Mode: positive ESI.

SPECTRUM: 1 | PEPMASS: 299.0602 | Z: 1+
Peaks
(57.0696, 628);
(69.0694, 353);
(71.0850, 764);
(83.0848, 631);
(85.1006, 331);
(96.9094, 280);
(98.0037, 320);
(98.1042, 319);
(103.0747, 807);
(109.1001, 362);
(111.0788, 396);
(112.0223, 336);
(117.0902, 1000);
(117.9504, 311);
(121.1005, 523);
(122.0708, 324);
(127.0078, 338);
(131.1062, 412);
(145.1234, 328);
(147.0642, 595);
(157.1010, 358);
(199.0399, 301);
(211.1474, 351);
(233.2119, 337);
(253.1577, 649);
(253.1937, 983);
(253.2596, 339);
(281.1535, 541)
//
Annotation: Best ion formula, uncertain: C12H16N2O3PS+. It comes off at 0.1 min.

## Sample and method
Source given for the study: environmental samples
Mass spectrometer: LTQ Orbitrap Elite
Preparation in this study: 1 L bulk water filtered (0.2 um), dissolved organic matter extracted by solid phase extraction on PPL (200 mg); LTQ Orbitrap Elite LC-MS.
Extract: solid phase extraction, PPL 200 mg
Material: bulk seawater dissolved organic matter
Dataset: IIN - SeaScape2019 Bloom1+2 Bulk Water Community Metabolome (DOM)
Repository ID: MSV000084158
